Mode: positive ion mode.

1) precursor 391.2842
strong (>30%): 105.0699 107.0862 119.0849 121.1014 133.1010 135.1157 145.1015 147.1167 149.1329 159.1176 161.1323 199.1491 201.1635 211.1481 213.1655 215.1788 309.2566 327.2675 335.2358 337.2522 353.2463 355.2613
Composition C24H39O4+; not identified further. Likely class: Steroids and steroid derivatives. May be an in-source fragment. Eluted at 5.6 min.
Peak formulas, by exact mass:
- 105.0699 = C8H9+
- 107.0862 = C8H11+
- 119.0849 = C9H11+
- 121.1014 = C9H13+
- 133.1010 = C10H13+
- 145.1015 = C11H13+
- 147.1167 = C11H15+
- 149.1329 = C11H17+
- 159.1176 = C12H15+
- 161.1323 = C12H17+
- 199.1491 = C15H19+
- 201.1635 = C15H21+
- 211.1481 = C16H19+
- 215.1788 = C16H23+
- 327.2675 = C23H35O+
- 337.2522 = C24H33O+

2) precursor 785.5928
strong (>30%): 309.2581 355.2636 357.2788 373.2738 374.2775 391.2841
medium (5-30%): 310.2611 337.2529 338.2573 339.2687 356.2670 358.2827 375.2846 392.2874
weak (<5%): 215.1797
Best ion formula, uncertain: C48H81O8+. Eluted at 5.8 min.
Peak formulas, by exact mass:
- 215.1797 = C16H23+
- 309.2581 = C23H33+
- 337.2529 = C24H33O+
- 339.2687 = C24H35O+
- 355.2636 = C24H35O2+
- 357.2788 = C24H37O2+
- 373.2738 = C24H37O3+
- 391.2841 = C24H39O4+

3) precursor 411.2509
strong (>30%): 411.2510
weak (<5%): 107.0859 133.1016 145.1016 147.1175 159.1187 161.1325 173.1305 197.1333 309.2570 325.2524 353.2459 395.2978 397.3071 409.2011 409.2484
Ion C24H36NaO4+, likely [M+Na]+ of C24H36O4; structure open. Likely class: Steroids and steroid derivatives. Eluted at 5.9 min.
Ranked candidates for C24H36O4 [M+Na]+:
- 3,12-Diketocholanic acid, CC(CCC(=O)O)C1CCC2C3CCC4CC(=O)CCC4(C)C3CC(=O)C12C, p=0.45
- none of these, p=0.55
Peak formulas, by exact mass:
- 107.0859 = C8H11+
- 133.1016 = C10H13+
- 145.1016 = C11H13+
- 147.1175 = C11H15+
- 161.1325 = C12H17+
- 197.1333 = C15H17+
- 309.2570 = C23H33+
- 325.2524 = C23H33O+
- 353.2459 = C22H34NaO2+

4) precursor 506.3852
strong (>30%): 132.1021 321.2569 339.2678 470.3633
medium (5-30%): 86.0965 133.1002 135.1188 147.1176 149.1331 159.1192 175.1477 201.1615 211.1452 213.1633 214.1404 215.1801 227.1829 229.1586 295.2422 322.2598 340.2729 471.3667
[M+H]+ of C30H51NO5; probably leucinodeoxycholic acid, CC(C)CC(NC(=O)CCC(C)C1CCC2C3CCC4CC(O)CCC4(C)C3CC(O)C12C)C(=O)O or a near isomer. Likely class: Steroids and steroid derivatives. Eluted at 6.3 min.
Ranked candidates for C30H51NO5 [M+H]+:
- leucinodeoxycholic acid, CC(C)CC(NC(=O)CCC(C)C1CCC2C3CCC4CC(O)CCC4(C)C3CC(O)C12C)C(=O)O, p=0.75
- Ile-DCA, CCC(C)C(NC(=O)CCC(C)C1CCC2C3CCC4CC(O)CCC4(C)C3CC(O)C12C)C(=O)O, p=0.03
- none of these, p=0.22
Peak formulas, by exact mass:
- 86.0965 = C5H12N+
- 132.1021 = C6H14NO2+
- 147.1176 = C11H15+
- 149.1331 = C11H17+
- 175.1477 = C13H19+
- 213.1633 = C16H21+
- 215.1801 = C16H23+
- 229.1586 = C16H21O+
- 470.3633 = C30H48NO3+

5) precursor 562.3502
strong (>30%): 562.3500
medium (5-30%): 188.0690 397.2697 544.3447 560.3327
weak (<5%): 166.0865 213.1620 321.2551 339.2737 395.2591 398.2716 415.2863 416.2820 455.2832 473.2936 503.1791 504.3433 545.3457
Composition C33H49NNaO5+; not identified further. Eluted at 6.4 min.

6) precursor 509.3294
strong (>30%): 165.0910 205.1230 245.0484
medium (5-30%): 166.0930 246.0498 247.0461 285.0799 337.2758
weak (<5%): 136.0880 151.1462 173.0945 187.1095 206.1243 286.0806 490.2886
Ion C29H49O5S+, likely [M+H]+ of C29H48O5S; structure open. Eluted at 6.7 min.
Ranked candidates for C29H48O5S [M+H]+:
- Cc1c(C)c2c(c(C)c1OS(=O)(=O)O)CCC(C)(C=CCC(C)CCCC(C)CCCC(C)C)O2 (in silico), p=0.10
- none of these, p=0.90
Peak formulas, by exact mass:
- 165.0910 = C10H13O2+
- 205.1230 = C13H17O2+
- 245.0484 = C10H13O5S+
- 285.0799 = C13H17O5S+

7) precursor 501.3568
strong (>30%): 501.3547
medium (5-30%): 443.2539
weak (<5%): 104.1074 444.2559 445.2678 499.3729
Best ion formula, uncertain: C29H50NaO5+. Another ion of the same compound would help confirm this. Eluted at 6.8 min.

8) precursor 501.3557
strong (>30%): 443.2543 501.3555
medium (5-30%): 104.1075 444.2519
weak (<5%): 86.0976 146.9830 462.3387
Composition C29H50NaO5+; not identified further. Another ion of the same compound would help confirm this. Eluted at 6.8 min.

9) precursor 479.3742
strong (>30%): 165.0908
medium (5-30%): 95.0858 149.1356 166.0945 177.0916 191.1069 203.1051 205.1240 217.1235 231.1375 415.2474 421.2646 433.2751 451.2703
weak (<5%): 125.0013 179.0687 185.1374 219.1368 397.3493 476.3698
[M+H]+ of C29H50O5; a weak lead is Cc1c(C)c2c(c(C)c1O)CCC(C)(CCCC(C)CCCC(C)(O)CCC(O)C(C)(C)O)O2 or something close to it. Likely class: Prenol lipids. This scan alone may not settle the call. Eluted at 7.0 min.
Ranked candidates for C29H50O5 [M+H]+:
- Cc1c(C)c2c(c(C)c1O)CCC(C)(CCCC(C)CCCC(C)(O)CCC(O)C(C)(C)O)O2, p=0.37
- Cc1c(C)c2c(c(C)c1O)CCC(C)(CCCC(CO)CCCC(CO)CCCC(C)CO)O2, p=0.07
- CCC(O)C(O)CCC(C)(O)CCCC(C)CCCC1(C)CCc2c(C)c(O)c(C)c(C)c2O1, p=0.05
- none of these, p=0.51
Peak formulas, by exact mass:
- 95.0858 = C7H11+
- 165.0908 = C10H13O2+
- 177.0916 = C11H13O2+
- 191.1069 = C12H15O2+
- 217.1235 = C14H17O2+
- 231.1375 = C15H19O2+

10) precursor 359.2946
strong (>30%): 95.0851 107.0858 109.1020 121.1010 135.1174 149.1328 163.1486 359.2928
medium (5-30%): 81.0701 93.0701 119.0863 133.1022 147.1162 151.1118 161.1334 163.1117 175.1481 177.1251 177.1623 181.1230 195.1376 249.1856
[M+H-H2O]+ of C24H40O3; best candidate, uncertain: Lithocholic acid, CC(CCC(=O)O)C1CCC2C3CCC4CC(O)CCC4(C)C3CCC12C. Likely class: Steroids and steroid derivatives. Eluted at 7.1 min.
Ranked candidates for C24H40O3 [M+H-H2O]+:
- Lithocholic acid, CC(CCC(=O)O)C1CCC2C3CCC4CC(O)CCC4(C)C3CCC12C, p=0.59
- CC(CCC(=O)O)C1CCC2C3CCC4CCCC(O)C4(C)C3CCC12C, p=0.04
- 7alpha-Hydroxy-5beta-cholan-24-oic Acid, CC(CCC(=O)O)C1CCC2C3C(O)CC4CCCCC4(C)C3CCC12C, p=0.03
- none of these, p=0.34
Peak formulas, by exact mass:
- 81.0701 = C6H9+
- 93.0701 = C7H9+
- 95.0851 = C7H11+
- 107.0858 = C8H11+
- 109.1020 = C8H13+
- 119.0863 = C9H11+
- 121.1010 = C9H13+
- 133.1022 = C10H13+
- 135.1174 = C10H15+
- 147.1162 = C11H15+
- 149.1328 = C11H17+
- 151.1118 = C10H15O+
- 161.1334 = C12H17+
- 163.1117 = C11H15O+
- 163.1486 = C12H19+
- 175.1481 = C13H19+
- 181.1230 = C11H17O2+
- 195.1376 = C12H19O2+
- 249.1856 = C16H25O2+
- 359.2928 = C24H39O2+ (precursor)

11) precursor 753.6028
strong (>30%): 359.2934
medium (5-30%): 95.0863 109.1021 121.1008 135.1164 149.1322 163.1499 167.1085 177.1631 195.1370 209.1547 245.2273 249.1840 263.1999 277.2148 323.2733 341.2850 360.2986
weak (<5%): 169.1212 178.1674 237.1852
Composition C48H81O6+; not identified further. Eluted at 7.1 min.

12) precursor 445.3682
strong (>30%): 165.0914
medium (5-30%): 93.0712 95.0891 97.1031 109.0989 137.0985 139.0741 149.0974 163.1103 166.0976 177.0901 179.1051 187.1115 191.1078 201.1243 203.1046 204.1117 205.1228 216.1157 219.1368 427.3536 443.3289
Ion C29H49O3+, likely [M+H]+ of C29H48O3; structure open. Likely class: Prenol lipids. This scan alone may not settle the call. Eluted at 8.3 min.
Ranked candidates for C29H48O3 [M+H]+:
- Cc1c(C)c2c(c(C)c1O)CCC(C)(CCCC(C)CCCC(C)CCCC(C)C=O)O2 (in silico), p=0.08
- Cc1c(C)c2c(c(C)c1O)CCC(C)(CCCC(C)CCCC(C)CCCC1(C)CO1)O2 (in silico), p=0.04
- Cc1c(C)c2c(c(C)c1O)CC(=O)C(C)(CCCC(C)CCCC(C)CCCC(C)C)O2, p=0.03
- none of these, p=0.85
Peak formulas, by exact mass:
- 165.0914 = C10H13O2+
- 187.1115 = C13H15O+
- 191.1078 = C12H15O2+
- 205.1228 = C13H17O2+

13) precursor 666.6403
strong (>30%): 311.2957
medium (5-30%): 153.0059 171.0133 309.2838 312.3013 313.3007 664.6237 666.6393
Best ion formula, uncertain: C42H84NO4+. Eluted at 9.1 min.
Ranked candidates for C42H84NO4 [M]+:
- dimethylbis[2-(octadecanoyloxy)ethyl]azanium, CCCCCCCCCCCCCCCCCC(=O)OCC[N+](C)(C)CCOC(=O)CCCCCCCCCCCCCCCCC, p=0.30
- none of these, p=0.70
Peak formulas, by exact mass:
- 311.2957 = C20H39O2+
- 666.6393 = C42H84NO4+ (precursor)

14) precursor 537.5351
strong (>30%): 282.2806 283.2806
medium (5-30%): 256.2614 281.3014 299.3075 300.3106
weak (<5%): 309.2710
Composition C34H69N2O2+; not identified further. This scan alone may not settle the call. Eluted at 9.5 min.

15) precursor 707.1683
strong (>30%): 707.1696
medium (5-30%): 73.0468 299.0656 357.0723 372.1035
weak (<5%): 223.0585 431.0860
Likely siloxane background ion. This scan alone may not settle the call. Eluted at 9.5 min.

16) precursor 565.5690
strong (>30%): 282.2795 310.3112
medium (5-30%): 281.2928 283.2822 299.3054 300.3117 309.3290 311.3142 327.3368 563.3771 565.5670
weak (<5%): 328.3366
[M+H]+ of C36H72N2O2; probably N-[2-(hexadecanoylamino)ethyl]octadecanamide, CCCCCCCCCCCCCCCCCC(=O)NCCNC(=O)CCCCCCCCCCCCCCC or a near isomer. Likely class: Fatty Acyls. Eluted at 9.9 min.
Ranked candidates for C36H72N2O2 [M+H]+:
- N-[2-(hexadecanoylamino)ethyl]octadecanamide, CCCCCCCCCCCCCCCCCC(=O)NCCNC(=O)CCCCCCCCCCCCCCC, p=0.73
- none of these, p=0.27
Peak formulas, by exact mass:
- 282.2795 = C18H36NO+
- 299.3054 = C18H39N2O+
- 310.3112 = C20H40NO+
- 327.3368 = C20H43N2O+
- 565.5670 = C36H73N2O2+ (precursor)

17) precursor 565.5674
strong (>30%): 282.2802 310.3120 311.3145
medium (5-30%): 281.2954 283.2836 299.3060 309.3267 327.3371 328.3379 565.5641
[M+H]+ of C36H72N2O2; probably N-[2-(hexadecanoylamino)ethyl]octadecanamide, CCCCCCCCCCCCCCCCCC(=O)NCCNC(=O)CCCCCCCCCCCCCCC or a near isomer. Eluted at 9.9 min.
Ranked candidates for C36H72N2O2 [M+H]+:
- N-[2-(hexadecanoylamino)ethyl]octadecanamide, CCCCCCCCCCCCCCCCCC(=O)NCCNC(=O)CCCCCCCCCCCCCCC, p=0.73
- none of these, p=0.27
Peak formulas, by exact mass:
- 281.2954 = C18H37N2+
- 282.2802 = C18H36NO+
- 299.3060 = C18H39N2O+
- 309.3267 = C20H41N2+
- 327.3371 = C20H43N2O+
- 565.5641 = C36H73N2O2+ (precursor)

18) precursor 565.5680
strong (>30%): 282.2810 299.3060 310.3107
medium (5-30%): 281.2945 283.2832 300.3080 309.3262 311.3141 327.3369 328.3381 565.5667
Best ion formula, uncertain: C36H73N2O2+. The call may need more than this one scan. Eluted at 10.0 min.
Ranked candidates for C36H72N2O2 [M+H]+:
- N-[2-(hexadecanoylamino)ethyl]octadecanamide, CCCCCCCCCCCCCCCCCC(=O)NCCNC(=O)CCCCCCCCCCCCCCC, p=0.11
- CCCCCCCCCCCCCCCC(=O)NCCN(CC)C(=O)CCCCCCCCCCCCCCC (in silico), p=0.05
- none of these, p=0.84
Peak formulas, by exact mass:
- 281.2945 = C18H37N2+
- 299.3060 = C18H39N2O+
- 309.3262 = C20H41N2+
- 310.3107 = C20H40NO+
- 327.3369 = C20H43N2O+
- 565.5667 = C36H73N2O2+ (precursor)

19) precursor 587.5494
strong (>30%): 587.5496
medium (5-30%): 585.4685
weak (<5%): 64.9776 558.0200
Composition C36H72N2NaO2+; not identified further. Another ion of the same compound would help confirm this. Eluted at 10.0 min.

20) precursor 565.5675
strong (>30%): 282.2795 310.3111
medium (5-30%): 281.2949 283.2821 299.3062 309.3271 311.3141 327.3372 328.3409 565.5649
[M+H]+ of C36H72N2O2; probably N-[2-(hexadecanoylamino)ethyl]octadecanamide, CCCCCCCCCCCCCCCCCC(=O)NCCNC(=O)CCCCCCCCCCCCCCC or a near isomer. Likely class: Fatty Acyls. Eluted at 10.0 min.
Ranked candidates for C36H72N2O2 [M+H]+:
- N-[2-(hexadecanoylamino)ethyl]octadecanamide, CCCCCCCCCCCCCCCCCC(=O)NCCNC(=O)CCCCCCCCCCCCCCC, p=0.73
- none of these, p=0.27
Peak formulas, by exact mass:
- 281.2949 = C18H37N2+
- 282.2795 = C18H36NO+
- 299.3062 = C18H39N2O+
- 309.3271 = C20H41N2+
- 310.3111 = C20H40NO+
- 327.3372 = C20H43N2O+
- 565.5649 = C36H73N2O2+ (precursor)

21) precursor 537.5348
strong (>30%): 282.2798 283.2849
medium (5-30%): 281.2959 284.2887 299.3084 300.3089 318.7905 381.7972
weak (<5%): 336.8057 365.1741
[M+H]+ of C34H68N2O2; a weak lead is N-[2-(hexadecanoylamino)ethyl]hexadecanamide, CCCCCCCCCCCCCCCC(=O)NCCNC(=O)CCCCCCCCCCCCCCC or something close to it. Likely class: Fatty Acyls. Eluted at 10.0 min.
Ranked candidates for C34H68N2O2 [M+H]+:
- N-[2-(hexadecanoylamino)ethyl]hexadecanamide, CCCCCCCCCCCCCCCC(=O)NCCNC(=O)CCCCCCCCCCCCCCC, p=0.65
- none of these, p=0.35
Peak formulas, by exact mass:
- 281.2959 = C18H37N2+
- 282.2798 = C18H36NO+

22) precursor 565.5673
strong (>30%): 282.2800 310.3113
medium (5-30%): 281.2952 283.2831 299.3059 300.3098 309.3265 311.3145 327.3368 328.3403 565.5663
[M+H]+ of C36H72N2O2; probably N-[2-(hexadecanoylamino)ethyl]octadecanamide, CCCCCCCCCCCCCCCCCC(=O)NCCNC(=O)CCCCCCCCCCCCCCC or a near isomer. Likely class: Fatty Acyls. Eluted at 10.0 min.
Ranked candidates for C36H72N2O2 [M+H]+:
- N-[2-(hexadecanoylamino)ethyl]octadecanamide, CCCCCCCCCCCCCCCCCC(=O)NCCNC(=O)CCCCCCCCCCCCCCC, p=0.73
- none of these, p=0.27
Peak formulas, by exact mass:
- 281.2952 = C18H37N2+
- 282.2800 = C18H36NO+
- 299.3059 = C18H39N2O+
- 309.3265 = C20H41N2+
- 310.3113 = C20H40NO+
- 327.3368 = C20H43N2O+
- 565.5663 = C36H73N2O2+ (precursor)

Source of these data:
Organism or sample type: Acinonyx jubatus
MS platform: maXis
Study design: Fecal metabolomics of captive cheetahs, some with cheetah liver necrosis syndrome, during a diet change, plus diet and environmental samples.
Health: healthy
Treatment: pre-transition diet
Material: feces
Study: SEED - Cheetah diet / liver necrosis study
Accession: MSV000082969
